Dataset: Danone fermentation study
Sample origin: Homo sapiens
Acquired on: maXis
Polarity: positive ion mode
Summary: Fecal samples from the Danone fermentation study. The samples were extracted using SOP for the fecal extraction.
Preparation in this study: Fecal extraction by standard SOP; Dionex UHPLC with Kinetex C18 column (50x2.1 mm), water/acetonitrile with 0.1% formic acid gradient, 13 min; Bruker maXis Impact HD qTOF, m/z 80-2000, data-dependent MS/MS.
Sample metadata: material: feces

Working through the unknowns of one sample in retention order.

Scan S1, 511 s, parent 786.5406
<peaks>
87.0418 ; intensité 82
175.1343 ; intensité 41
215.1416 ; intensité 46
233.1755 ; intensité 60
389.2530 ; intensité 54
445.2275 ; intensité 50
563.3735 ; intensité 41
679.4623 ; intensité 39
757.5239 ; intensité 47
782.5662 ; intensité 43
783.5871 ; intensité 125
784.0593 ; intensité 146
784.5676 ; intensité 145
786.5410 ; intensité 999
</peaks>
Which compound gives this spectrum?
Ion formula probably C46H77NO7P+. This scan alone may not settle the call.

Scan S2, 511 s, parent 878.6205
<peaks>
252.2702 ; intensité 255
264.2683 ; intensité 999 <C18H34N+>
265.2707 ; intensité 173
282.2786 ; intensité 142 <C18H36NO+>
451.3551 ; intensité 517 <C31H47O2+>
452.3568 ; intensité 104
469.3653 ; intensité 145 <C31H49O3+>
518.4919 ; intensité 267 <C34H64NO2+>
519.4985 ; intensité 89
536.5045 ; intensité 616 <C34H66NO3+>
537.5096 ; intensité 261
554.5169 ; intensité 177
860.6107 ; intensité 233 <C46H86NO13+>
861.6127 ; intensité 184 <C46H87NO13+•>
</peaks>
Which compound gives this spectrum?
Tentatively the lipid Hex2Cer 34:1;O3 (C46H87NO14, [M+H]+).

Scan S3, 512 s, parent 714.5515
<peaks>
250.2511 ; intensité 144 <C17H32N+>
262.2528 ; intensité 999 <C18H32N+>
263.2507 ; intensité 128
264.2676 ; intensité 217 <C18H34N+>
516.4734 ; intensité 141
517.4789 ; intensité 117 <C31H65O5+>
534.4911 ; intensité 361
535.4923 ; intensité 230
681.4950 ; intensité 136
696.5425 ; intensité 486 <C40H74NO8+>
697.5443 ; intensité 239
698.5490 ; intensité 113
712.5378 ; intensité 167
712.9724 ; intensité 120
</peaks>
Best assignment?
Tentatively the lipid HexCer 34:2;O3 (C40H75NO9, [M+H]+).

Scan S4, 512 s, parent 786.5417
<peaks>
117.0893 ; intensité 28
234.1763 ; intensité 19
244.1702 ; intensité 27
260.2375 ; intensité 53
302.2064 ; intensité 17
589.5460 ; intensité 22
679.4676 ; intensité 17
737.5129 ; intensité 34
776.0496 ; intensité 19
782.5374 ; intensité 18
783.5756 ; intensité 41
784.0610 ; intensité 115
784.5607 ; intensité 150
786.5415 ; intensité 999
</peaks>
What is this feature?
Ion formula probably C46H77NO7P+. This scan alone may not settle the call.

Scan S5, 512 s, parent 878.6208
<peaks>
252.2679 ; intensité 202 <C17H34N+>
264.2680 ; intensité 999 <C18H34N+>
265.2714 ; intensité 178
282.2775 ; intensité 81 <C18H36NO+>
451.3557 ; intensité 368 <C31H47O2+>
469.3714 ; intensité 111 <C34H47N+•>
518.4891 ; intensité 187 <C34H64NO2+>
519.4974 ; intensité 112
533.3804 ; intensité 165
536.5046 ; intensité 455 <C34H66NO3+>
537.5075 ; intensité 233
554.5149 ; intensité 102 <C34H68NO4+>
860.6116 ; intensité 188 <C46H86NO13+>
861.6115 ; intensité 112 <C46H87NO13+•>
</peaks>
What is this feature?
Tentatively the lipid Hex2Cer 34:1;O3 (C46H87NO14, [M+H]+).

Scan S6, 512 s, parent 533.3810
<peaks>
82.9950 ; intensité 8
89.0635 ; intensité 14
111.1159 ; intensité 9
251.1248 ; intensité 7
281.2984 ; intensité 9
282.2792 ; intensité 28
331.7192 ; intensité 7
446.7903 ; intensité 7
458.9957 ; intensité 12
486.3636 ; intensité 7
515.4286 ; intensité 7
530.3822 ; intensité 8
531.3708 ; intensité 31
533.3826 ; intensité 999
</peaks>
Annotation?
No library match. No formula scored well. Low-mass fragments fit 111.1159 C8H15+.

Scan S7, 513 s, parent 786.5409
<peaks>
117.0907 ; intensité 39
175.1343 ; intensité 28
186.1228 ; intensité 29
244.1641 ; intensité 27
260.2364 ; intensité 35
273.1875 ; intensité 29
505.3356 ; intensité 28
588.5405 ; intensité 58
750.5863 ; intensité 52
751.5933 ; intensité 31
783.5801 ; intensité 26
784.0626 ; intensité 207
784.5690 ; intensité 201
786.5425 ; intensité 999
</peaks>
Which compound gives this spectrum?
Ion formula probably C46H77NO7P+. This scan alone may not settle the call.

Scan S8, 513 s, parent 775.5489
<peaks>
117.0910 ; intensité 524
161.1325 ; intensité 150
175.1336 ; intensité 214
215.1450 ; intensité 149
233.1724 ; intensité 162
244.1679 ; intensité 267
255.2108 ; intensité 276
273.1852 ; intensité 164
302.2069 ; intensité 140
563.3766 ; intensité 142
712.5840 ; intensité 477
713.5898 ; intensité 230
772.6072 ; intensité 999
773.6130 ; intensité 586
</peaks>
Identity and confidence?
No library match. No formula scored well. Low-mass fragments fit 161.1325 C12H17+, 117.0910 C6H13O2+.

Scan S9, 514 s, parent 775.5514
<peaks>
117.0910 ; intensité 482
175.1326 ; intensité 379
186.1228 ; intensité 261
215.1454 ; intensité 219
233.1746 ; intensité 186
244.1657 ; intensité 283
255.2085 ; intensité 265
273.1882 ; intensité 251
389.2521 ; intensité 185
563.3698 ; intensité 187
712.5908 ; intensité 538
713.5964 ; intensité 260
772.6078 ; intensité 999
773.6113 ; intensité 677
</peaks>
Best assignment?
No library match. No formula scored well. Low-mass fragments fit 117.0910 C6H13O2+.

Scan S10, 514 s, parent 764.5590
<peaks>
87.0434 ; intensité 303 <C4H7O2+>
99.0811 ; intensité 303 <C6H11O+>
108.0849 ; intensité 306
115.0743 ; intensité 228 <C6H11O2+>
117.0909 ; intensité 999 <C6H13O2+>
159.1395 ; intensité 153
166.1277 ; intensité 243
175.1318 ; intensité 902 <C9H19O3+>
204.1542 ; intensité 485
233.1743 ; intensité 893 <C12H25O4+>
262.1979 ; intensité 191
291.2178 ; intensité 305 <C18H29NO2+•>
349.2587 ; intensité 151
761.5173 ; intensité 146
</peaks>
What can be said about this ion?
Tentatively the lipid PC 36:4 (C44H80NO8P, [M+H-H2O]+). This scan alone may not settle the call.

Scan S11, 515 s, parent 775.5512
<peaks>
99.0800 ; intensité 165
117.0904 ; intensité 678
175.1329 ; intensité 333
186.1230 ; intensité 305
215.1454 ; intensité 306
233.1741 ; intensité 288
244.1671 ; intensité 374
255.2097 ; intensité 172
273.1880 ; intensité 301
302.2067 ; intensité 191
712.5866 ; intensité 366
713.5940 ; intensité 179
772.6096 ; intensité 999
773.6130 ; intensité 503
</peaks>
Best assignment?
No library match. No formula scored well.

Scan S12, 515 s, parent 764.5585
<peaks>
87.0448 ; intensité 247 <C4H7O2+>
99.0794 ; intensité 259 <C6H11O+>
101.0954 ; intensité 224 <C6H13O+>
108.0864 ; intensité 231
115.0738 ; intensité 243
117.0897 ; intensité 699 <C6H13O2+>
157.1237 ; intensité 261
166.1273 ; intensité 279
175.1326 ; intensité 999 <C9H19O3+>
195.1478 ; intensité 142
204.1530 ; intensité 287
233.1739 ; intensité 797 <C12H25O4+>
262.1966 ; intensité 265
291.2174 ; intensité 334
</peaks>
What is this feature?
Tentatively the lipid PC 36:4 (C44H80NO8P, [M+H-H2O]+). This scan alone may not settle the call.

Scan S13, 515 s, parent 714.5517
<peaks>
87.0437 ; intensité 567 <C4H7O2+>
117.0894 ; intensité 172
200.1249 ; intensité 201
250.2526 ; intensité 197 <C17H32N+>
261.1705 ; intensité 152 <C16H23NO2+•>
262.2518 ; intensité 999 <C18H32N+>
263.2554 ; intensité 243
280.2626 ; intensité 145 <C18H34NO+>
516.4774 ; intensité 153 <C34H62NO2+>
534.4859 ; intensité 340 <C34H64NO3+>
535.4894 ; intensité 137
696.5386 ; intensité 468 <C40H74NO8+>
696.5945 ; intensité 144
697.5419 ; intensité 282
</peaks>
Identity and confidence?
Likely the lipid HexCer 34:2;O3 (C40H75NO9, [M+H]+).

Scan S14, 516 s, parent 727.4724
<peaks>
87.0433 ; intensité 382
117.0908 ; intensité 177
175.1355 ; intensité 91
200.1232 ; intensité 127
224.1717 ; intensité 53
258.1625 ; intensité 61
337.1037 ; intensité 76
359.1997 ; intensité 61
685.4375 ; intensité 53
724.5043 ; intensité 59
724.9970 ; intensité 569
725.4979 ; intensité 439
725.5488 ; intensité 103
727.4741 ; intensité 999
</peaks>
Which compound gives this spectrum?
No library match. No formula scored well. Low-mass fragments fit 117.0908 C6H13O2+, 87.0433 C4H7O2+.

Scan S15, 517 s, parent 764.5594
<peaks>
87.0439 ; intensité 236 <C4H7O2+>
99.0805 ; intensité 338 <C6H11O+>
101.0943 ; intensité 149
108.0857 ; intensité 657
115.0745 ; intensité 345 <C6H11O2+>
117.0910 ; intensité 837 <C6H13O2+>
137.1072 ; intensité 425
157.1209 ; intensité 184 <C9H17O2+>
166.1277 ; intensité 189
175.1322 ; intensité 999 <C9H19O3+>
204.1537 ; intensité 549
233.1741 ; intensité 759 <C12H25O4+>
262.1968 ; intensité 484
291.2165 ; intensité 479
</peaks>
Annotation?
Tentatively the lipid PC 36:4 (C44H80NO8P, [M+H-H2O]+). This scan alone may not settle the call.

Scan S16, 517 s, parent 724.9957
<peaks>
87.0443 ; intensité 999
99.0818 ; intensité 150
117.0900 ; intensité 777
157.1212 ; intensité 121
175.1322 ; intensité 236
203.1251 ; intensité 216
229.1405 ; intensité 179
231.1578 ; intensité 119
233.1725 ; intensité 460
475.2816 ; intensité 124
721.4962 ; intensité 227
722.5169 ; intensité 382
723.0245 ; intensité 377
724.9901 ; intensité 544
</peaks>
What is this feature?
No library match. No formula scored well. Low-mass fragments fit 87.0443 C4H7O2+.

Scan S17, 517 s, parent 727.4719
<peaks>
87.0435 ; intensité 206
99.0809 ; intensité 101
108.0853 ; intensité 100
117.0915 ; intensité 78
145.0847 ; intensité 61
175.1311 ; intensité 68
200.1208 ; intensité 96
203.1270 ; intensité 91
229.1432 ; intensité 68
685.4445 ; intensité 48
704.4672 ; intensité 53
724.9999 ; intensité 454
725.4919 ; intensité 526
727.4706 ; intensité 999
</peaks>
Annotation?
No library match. No formula scored well. Low-mass fragments fit 117.0915 C6H13O2+, 99.0809 C6H11O+, 87.0435 C4H7O2+.

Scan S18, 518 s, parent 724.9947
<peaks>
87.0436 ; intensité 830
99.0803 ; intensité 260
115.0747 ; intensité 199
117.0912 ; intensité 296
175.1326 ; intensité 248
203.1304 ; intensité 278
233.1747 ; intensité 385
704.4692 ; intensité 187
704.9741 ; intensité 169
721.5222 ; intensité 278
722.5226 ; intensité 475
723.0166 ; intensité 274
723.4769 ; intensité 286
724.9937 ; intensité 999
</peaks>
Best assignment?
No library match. No formula scored well. Low-mass fragments fit 117.0912 C6H13O2+, 99.0803 C6H11O+, 87.0436 C4H7O2+.

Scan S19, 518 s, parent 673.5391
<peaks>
227.1266 ; intensité 242 <C12H19O4+>
245.1416 ; intensité 320
337.2594 ; intensité 214 <C17H37O6+>
341.3052 ; intensité 198 <C21H41O3+>
355.2610 ; intensité 999 <C24H35O2+>
356.2647 ; intensité 292
357.2762 ; intensité 368 <C24H37O2+>
369.2240 ; intensité 243
373.2712 ; intensité 593 <C24H37O3+>
374.2751 ; intensité 234
387.2351 ; intensité 373
511.4061 ; intensité 193
653.4962 ; intensité 366
671.4860 ; intensité 379
</peaks>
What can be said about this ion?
Ion C42H73O6+, likely [M+H]+ of C42H72O6; structure open. Class: Steroids and steroid derivatives. This scan alone may not settle the call.

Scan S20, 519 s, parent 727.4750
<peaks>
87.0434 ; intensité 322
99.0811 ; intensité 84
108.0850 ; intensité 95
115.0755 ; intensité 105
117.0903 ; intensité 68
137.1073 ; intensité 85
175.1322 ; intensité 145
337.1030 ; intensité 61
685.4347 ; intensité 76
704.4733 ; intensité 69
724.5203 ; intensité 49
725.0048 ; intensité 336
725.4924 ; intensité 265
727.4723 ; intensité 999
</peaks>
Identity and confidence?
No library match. No formula scored well. Low-mass fragments fit 137.1073 C8H13N2+, 115.0755 C6H11O2+, 99.0811 C6H11O+, 87.0434 C4H7O2+.

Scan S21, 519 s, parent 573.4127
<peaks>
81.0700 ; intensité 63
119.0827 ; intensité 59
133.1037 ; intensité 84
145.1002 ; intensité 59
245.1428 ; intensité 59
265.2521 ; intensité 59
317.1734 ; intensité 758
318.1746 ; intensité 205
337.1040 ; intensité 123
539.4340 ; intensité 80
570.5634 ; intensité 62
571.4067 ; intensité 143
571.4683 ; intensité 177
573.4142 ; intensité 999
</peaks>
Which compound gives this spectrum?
Ion formula probably C35H57O6+. This scan alone may not settle the call.

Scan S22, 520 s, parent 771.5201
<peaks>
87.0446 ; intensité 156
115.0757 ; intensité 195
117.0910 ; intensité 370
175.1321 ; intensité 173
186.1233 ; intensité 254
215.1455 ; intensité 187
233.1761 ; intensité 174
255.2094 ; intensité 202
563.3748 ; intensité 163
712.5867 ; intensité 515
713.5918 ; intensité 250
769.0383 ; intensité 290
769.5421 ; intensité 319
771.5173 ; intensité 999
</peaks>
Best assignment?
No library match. No formula scored well. Low-mass fragments fit 117.0910 C6H13O2+, 115.0757 C6H11O2+, 87.0446 C4H7O2+.

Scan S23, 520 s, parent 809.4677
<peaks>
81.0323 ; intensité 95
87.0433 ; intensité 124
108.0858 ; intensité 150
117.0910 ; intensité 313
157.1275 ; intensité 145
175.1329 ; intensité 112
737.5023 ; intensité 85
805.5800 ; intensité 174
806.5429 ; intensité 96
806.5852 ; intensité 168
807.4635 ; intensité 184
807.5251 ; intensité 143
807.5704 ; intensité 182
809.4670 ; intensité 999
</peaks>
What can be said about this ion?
Ion formula probably C43H69O14+. This scan alone may not settle the call.

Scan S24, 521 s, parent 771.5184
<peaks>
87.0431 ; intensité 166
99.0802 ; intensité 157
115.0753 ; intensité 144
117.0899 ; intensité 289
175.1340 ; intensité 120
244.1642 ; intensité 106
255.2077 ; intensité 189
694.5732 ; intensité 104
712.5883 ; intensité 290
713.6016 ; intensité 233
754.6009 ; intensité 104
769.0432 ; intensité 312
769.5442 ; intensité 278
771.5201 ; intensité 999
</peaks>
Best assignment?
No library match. No formula scored well. Low-mass fragments fit 115.0753 C6H11O2+, 87.0431 C4H7O2+.

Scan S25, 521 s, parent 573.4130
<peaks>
157.0959 ; intensité 133
177.1662 ; intensité 94
183.1169 ; intensité 124 <C14H15+>
211.1470 ; intensité 94 <C16H19+>
317.1376 ; intensité 118 <C18H21O5+>
317.1721 ; intensité 944 <C19H25O4+>
318.1716 ; intensité 224
319.1849 ; intensité 132
337.1078 ; intensité 82
478.3804 ; intensité 114 <C33H50O2+•>
570.4196 ; intensité 124
570.4493 ; intensité 174
571.4463 ; intensité 353
573.4113 ; intensité 999 <C35H57O6+ (precursor)>
</peaks>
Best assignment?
Ion formula probably C35H57O6+. This scan alone may not settle the call.

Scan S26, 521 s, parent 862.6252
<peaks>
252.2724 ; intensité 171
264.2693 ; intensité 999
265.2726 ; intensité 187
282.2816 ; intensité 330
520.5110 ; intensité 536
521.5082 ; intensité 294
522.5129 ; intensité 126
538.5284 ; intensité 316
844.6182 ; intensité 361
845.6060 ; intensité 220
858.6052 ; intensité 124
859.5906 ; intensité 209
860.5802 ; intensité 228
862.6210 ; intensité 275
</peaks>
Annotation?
Likely the lipid Hex2Cer 34:1;O2 (C46H87NO13, [M+H]+).

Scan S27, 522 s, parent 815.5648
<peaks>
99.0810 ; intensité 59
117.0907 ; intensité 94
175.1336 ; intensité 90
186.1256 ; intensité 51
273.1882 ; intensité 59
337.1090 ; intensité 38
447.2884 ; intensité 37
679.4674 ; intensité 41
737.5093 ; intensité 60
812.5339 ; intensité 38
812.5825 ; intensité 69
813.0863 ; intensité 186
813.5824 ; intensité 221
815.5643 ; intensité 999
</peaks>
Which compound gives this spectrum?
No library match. No formula scored well. Low-mass fragments fit 99.0810 C6H11O+.

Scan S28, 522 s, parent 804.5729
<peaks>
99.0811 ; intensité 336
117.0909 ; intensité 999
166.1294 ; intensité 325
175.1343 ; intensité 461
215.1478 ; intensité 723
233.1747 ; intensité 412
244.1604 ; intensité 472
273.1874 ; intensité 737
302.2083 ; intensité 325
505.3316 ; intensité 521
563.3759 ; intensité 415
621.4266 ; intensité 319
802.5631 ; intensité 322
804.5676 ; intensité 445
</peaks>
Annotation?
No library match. No formula scored well. Low-mass fragments fit 117.0909 C6H13O2+.

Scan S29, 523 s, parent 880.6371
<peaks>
266.2853 ; intensité 86
272.2573 ; intensité 32
284.2946 ; intensité 118 <C18H38NO+>
520.5127 ; intensité 40
538.5184 ; intensité 363 <C34H68NO3+>
539.5222 ; intensité 139
540.5317 ; intensité 45 <C34H70NO3+>
556.5300 ; intensité 999 <C34H70NO4+>
557.5330 ; intensité 300
558.5378 ; intensité 57
880.6307 ; intensité 61 <C46H90NO14+ (precursor)>
</peaks>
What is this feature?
Ion formula probably C46H90NO14+. Another ion of the same compound would help confirm this.
